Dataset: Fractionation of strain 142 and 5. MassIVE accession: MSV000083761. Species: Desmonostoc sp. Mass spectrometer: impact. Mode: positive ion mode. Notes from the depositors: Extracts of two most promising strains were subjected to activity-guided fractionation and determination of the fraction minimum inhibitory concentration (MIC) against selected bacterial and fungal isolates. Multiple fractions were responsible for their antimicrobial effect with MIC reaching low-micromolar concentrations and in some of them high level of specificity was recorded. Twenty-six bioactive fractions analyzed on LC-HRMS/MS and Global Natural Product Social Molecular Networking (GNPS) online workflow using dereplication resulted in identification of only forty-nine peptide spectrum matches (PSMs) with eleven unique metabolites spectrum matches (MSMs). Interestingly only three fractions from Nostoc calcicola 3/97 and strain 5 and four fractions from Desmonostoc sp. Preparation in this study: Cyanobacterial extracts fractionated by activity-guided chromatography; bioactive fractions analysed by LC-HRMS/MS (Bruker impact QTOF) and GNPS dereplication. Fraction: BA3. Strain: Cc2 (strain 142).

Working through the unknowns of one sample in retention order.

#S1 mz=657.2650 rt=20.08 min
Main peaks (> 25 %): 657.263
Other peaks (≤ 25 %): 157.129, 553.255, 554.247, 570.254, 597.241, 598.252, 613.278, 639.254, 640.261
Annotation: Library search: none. Tentative formulas, best first: C40H37N2O7+, score 0.61. Top candidate: [M+H]+ of C40H36N2O7. If C40H37N2O7+: fragments: 639.254 C40H35N2O6+, 613.278 C39H37N2O5+, 597.241 C38H33N2O5+, 553.255 C37H33N2O3+. Mass differences fit H2O to 639.254, CO2 to 613.278, C2H4O2 to 597.241.

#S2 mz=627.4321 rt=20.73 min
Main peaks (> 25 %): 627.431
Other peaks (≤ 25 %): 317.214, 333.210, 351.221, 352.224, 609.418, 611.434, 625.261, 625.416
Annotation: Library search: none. Tentative formulas, best first: C38H59O7+, score 0.67; C35H63O7S+, score 0.09. Top candidate: [M+H]+ of C38H58O7. If C38H59O7+: fragments: 609.418 C38H57O6+, 351.221 C20H31O5+, 333.210 C20H29O4+, 317.214 C20H29O3+. Mass differences fit H2O to 609.418.

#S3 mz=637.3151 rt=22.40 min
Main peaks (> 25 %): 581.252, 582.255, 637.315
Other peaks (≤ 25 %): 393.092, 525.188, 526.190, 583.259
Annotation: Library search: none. Tentative formulas, best first: C29H49O15+, score 0.15. Mass differences fit C4H8 to 581.252.
